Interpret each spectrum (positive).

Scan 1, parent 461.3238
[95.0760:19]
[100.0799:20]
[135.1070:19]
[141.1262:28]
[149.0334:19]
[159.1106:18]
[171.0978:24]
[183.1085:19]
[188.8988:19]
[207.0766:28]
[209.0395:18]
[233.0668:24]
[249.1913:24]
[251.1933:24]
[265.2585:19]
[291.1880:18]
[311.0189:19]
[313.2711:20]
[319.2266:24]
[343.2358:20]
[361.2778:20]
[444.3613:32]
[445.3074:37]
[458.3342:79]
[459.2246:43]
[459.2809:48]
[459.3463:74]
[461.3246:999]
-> Best ion formula, uncertain: C28H45O5+. A better scan would help confirm this. RT 7.3 min.

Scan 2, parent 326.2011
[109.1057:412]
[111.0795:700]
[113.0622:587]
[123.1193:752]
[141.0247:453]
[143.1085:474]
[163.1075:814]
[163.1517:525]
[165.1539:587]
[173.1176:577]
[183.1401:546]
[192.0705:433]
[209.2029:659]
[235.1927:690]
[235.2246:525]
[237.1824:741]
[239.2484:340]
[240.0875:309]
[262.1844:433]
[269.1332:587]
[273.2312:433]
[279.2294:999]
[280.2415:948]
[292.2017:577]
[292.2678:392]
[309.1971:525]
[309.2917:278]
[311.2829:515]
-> Losses from the precursor: CH2O2 + H2O to 262.1844. Fragments with one fitting formula: 143.1085 C8H15O2+. RT 7.4 min.

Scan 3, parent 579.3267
[170.9849:66] [C6H4O4P+]
[180.9891:537] [C4H6O6P+]
[181.9945:54]
[188.9941:73] [C6H6O5P+]
[191.0109:69]
[216.9907:207] [C7H6O6P+]
[234.9974:302]
[237.0477:91]
[244.9811:153]
[262.9957:999]
[263.9975:100]
[275.0765:64]
[277.2131:58]
[291.0593:83]
[293.1097:81]
[319.0623:127]
[375.1178:83]
[393.1111:59]
[393.1387:96]
[449.1904:333] [C20H34O9P+]
[450.1987:78]
[505.2582:561] [C24H42O9P+ (loss of C4H10O)]
[506.2645:161]
[523.2682:143] [C24H44O10P+ (loss of C4H8)]
[576.4320:54]
[577.3801:74]
[577.4564:75]
[579.3234:707] [C28H52O10P+ precursor]
-> Best ion formula, uncertain: C28H52O10P+. Estimated probability 0.67. RT 7.5 min.

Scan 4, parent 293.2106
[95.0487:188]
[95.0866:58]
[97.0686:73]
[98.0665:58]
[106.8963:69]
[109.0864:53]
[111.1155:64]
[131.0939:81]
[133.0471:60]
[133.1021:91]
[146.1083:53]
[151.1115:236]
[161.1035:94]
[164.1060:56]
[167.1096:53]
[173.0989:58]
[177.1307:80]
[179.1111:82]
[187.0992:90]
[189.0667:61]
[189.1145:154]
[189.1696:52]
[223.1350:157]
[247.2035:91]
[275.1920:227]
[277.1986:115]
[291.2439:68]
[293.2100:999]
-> Best ion formula, uncertain: C18H29O3+. RT 7.5 min.

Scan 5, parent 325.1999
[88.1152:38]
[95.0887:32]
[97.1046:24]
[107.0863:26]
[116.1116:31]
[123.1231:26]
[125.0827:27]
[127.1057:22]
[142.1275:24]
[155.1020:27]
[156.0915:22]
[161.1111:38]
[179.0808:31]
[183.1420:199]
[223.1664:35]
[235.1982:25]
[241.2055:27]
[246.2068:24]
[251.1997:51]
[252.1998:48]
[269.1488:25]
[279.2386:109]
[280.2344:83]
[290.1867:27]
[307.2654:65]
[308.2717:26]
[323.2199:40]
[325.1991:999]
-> Losses from the precursor: C2H2O3 to 251.1997. Fragments with one fitting formula: 107.0863 C8H11+. RT 7.5 min.

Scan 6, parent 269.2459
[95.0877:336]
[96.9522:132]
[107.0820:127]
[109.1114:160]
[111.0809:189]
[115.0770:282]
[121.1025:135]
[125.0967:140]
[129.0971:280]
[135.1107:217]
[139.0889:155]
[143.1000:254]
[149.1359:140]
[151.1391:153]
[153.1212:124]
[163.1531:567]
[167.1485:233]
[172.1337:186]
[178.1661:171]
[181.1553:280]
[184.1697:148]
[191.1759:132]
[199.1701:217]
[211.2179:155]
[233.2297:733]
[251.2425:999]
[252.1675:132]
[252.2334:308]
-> Unassigned. RT 7.4 min.

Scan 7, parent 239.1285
[105.0372:74]
[109.1005:377] [C8H13+]
[117.0927:154] [C6H13O2+]
[125.1336:188] [C9H17+]
[163.0212:100]
[163.0762:999] [C10H11O2+ (loss of C3H8O2)]
[164.0785:234]
[181.0448:166]
[181.1158:126]
[193.1990:148]
[195.1340:68]
[221.1408:163]
[237.2134:80]
-> Likely formula C13H18O4 ([M+H]+, ion C13H19O4+). Class: Benzene and substituted derivatives. A better scan would help confirm this. Estimated probability 0.93. RT 7.5 min.
Structure candidates for C13H18O4 [M+H]+, most likely first: 0.30 1-(2-hydroxypropoxy)propan-2-yl benzoate, CC(O)COCC(C)OC(=O)c1ccccc1 | 0.11 3-(3-hydroxypropoxy)propyl benzoate, O=C(OCCCOCCCO)c1ccccc1 | 0.05 2-(2-hydroxypropoxy)propyl benzoate, CC(O)COC(C)COC(=O)c1ccccc1 | 0.05 1-(1-hydroxypropan-2-yloxy)propan-2-yl benzoate, CC(CO)OCC(C)OC(=O)c1ccccc1 | 0.03 2-(1-hydroxypropan-2-yloxy)propyl benzoate, CC(CO)OC(C)COC(=O)c1ccccc1 | 0.46 something else

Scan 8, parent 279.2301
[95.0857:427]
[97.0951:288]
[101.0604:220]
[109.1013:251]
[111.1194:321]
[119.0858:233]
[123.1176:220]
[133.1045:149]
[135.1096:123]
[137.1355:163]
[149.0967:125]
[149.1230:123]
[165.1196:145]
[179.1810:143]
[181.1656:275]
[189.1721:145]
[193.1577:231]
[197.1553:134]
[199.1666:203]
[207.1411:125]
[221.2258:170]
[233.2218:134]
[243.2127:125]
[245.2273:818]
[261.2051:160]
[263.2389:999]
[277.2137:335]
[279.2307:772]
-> Best ion formula, uncertain: C18H31O2+. RT 7.3 min.

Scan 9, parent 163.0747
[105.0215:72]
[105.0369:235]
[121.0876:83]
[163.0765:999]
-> Composition C10H11O2+; not identified further. A better scan would help confirm this. RT 7.5 min.

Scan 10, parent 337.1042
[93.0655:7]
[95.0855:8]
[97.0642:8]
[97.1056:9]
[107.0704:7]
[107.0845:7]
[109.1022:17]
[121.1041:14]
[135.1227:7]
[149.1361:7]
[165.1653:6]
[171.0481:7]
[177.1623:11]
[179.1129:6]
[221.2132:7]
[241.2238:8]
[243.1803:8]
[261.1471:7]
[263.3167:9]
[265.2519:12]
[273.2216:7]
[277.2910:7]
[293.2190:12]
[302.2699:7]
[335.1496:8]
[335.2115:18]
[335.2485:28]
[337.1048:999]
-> Best ion formula, uncertain: C18H18NaO5+. This ion alone may not settle the call. RT 7.3 min.

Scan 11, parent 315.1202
[99.0749:45]
[105.0332:126] [C7H5O+ benzoyl]
[105.0735:78]
[106.0432:40]
[110.0972:45]
[121.0993:49]
[139.1484:61]
[149.0596:999] [C9H9O2+ (*CCOC(=O)c1ccccc1)]
[149.9517:52]
[150.0629:57]
[177.1600:48]
[199.0972:60] [C10H15O4+]
[219.2137:150]
[220.2253:43]
[237.1971:47]
[237.2206:368]
[238.2234:46]
[255.2228:50]
[261.1930:66]
[277.2183:95]
[295.2677:131]
[297.2449:81]
[313.1519:40]
[313.2743:81]
-> [M+H]+ of C18H18O5, probably Diethylene glycol dibenzoate, O=C(OCCOCCOC(=O)c1ccccc1)c1ccccc1. A better scan would help confirm this. Estimated probability 0.87. RT 7.4 min.
Structure candidates for C18H18O5 [M+H]+, most likely first: 0.87 Diethylene glycol dibenzoate, O=C(OCCOCCOC(=O)c1ccccc1)c1ccccc1 | 0.13 something else

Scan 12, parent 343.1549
[105.0313:72]
[162.8994:45]
[163.0760:999] [C10H11O2+ (*CC(C)OC(=O)c1ccccc1)]
[164.0759:206]
[279.2338:68]
[325.2076:42]
[325.2670:54]
-> [M+H]+ of C20H22O5, probably Di(propylene glycol) dibenzoate, CC(COCC(C)OC(=O)c1ccccc1)OC(=O)c1ccccc1. Estimated probability 0.83. RT 7.5 min.
Structure candidates for C20H22O5 [M+H]+, most likely first: 0.83 Di(propylene glycol) dibenzoate, CC(COCC(C)OC(=O)c1ccccc1)OC(=O)c1ccccc1 | 0.17 something else

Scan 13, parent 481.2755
[111.1173:40] [C8H15+]
[125.0994:49]
[133.1021:43] [C10H13+]
[155.1071:57] [C9H15O2+]
[168.1236:46]
[168.1424:53]
[169.1089:47]
[185.1116:80]
[187.1304:42]
[189.1015:48]
[197.1375:42]
[199.1222:54]
[207.1037:240] [C12H15O3+]
[233.2285:46] [C17H29+]
[279.2283:64] [C16H32NaO2+]
[287.2581:45] [C17H35O3+]
[293.2097:137]
[294.2046:55]
[295.2263:107]
[320.2201:45]
[327.2285:41]
[331.2415:64]
[423.1962:89] [C20H32NaO8+ (loss of C4H10)]
[424.1917:76]
[478.3426:45]
[479.2466:280]
[479.3377:132]
[481.2755:999] [C24H42NaO8+ precursor]
-> Likely formula C24H42O8 ([M+Na]+, ion C24H42NaO8+). Class: Carboxylic acids and derivatives. This ion alone may not settle the call. Estimated probability 0.89. RT 7.5 min.

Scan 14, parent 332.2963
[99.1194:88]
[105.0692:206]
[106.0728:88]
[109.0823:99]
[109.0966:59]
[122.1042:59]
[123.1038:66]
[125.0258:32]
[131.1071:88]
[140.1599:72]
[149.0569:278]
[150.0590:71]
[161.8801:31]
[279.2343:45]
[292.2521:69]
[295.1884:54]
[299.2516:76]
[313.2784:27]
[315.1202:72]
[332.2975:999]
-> Composition C22H38NO+; not identified further. A better scan would help confirm this. RT 7.5 min.

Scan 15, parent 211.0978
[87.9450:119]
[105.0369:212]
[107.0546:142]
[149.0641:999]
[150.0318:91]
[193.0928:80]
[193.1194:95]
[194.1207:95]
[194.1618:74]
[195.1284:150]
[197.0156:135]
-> Composition C11H15O4+; not identified further. A better scan would help confirm this. Much of the strong signal is not assigned to this ion. RT 7.6 min.

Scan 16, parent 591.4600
[107.0918:102]
[109.1009:62] [C8H13+]
[123.1193:91]
[141.1286:68] [C9H17O+]
[161.1389:89]
[179.1476:92]
[183.1392:254] [C11H19O2+]
[189.1048:126]
[233.0809:121] [C13H13O4+]
[233.2218:81]
[241.1866:62]
[251.2366:113] [C17H31O+]
[259.2012:62]
[261.2221:81] [C18H29O+]
[263.2318:63]
[275.1821:79] [C21H23+]
[277.1629:111] [C13H25O6+]
[277.2139:999] [C18H29O2+]
[278.2207:151]
[279.2339:486] [C18H31O2+]
[280.2363:162]
[291.1973:74] [C18H27O3+]
[293.2237:63] [C22H29+]
[295.2247:852] [C18H31O3+]
[296.2299:214]
[297.1830:66] [C20H25O2+]
[297.2435:320] [C18H33O3+]
[589.4274:122]
-> Best ion formula, uncertain: C36H63O6+. Estimated probability 0.55. RT 7.3 min.

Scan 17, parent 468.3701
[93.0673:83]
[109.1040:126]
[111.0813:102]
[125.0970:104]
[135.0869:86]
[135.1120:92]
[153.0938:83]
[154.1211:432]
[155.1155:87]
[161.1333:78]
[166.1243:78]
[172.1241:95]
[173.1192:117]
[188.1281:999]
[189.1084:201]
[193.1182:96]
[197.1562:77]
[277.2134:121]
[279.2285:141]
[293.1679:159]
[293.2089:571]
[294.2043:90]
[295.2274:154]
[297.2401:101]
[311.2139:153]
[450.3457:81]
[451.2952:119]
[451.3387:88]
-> Fragments with one fitting formula: 166.1243 C10H16NO+. RT 7.5 min.

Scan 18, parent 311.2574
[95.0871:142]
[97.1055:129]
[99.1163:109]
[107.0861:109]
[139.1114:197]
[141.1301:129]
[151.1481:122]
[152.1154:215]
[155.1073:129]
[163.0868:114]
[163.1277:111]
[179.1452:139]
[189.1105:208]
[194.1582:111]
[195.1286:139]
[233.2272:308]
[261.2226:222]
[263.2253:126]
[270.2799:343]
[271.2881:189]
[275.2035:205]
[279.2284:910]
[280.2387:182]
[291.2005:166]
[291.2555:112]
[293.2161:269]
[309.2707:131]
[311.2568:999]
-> Best ion formula, uncertain: C19H35O3+. Much of the strong signal is not assigned to this ion. RT 7.3 min.

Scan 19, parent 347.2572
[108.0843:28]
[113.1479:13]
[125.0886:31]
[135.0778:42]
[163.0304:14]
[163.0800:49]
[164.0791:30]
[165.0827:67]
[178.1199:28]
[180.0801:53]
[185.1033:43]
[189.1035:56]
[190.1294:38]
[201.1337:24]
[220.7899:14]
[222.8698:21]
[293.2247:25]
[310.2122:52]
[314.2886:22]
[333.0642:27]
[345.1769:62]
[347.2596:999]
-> Best ion formula, uncertain: C20H36NaO3+. This ion alone may not settle the call. RT 7.6 min.

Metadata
Sample origin: Homo sapiens
Instrument: maXis
This injection: extract: 80% methanol; treatment: decomposition of donor body outdoors; material: skin swab; clinical group: deceased; method: reverse phase C18, positive ESI, maXis II
Study: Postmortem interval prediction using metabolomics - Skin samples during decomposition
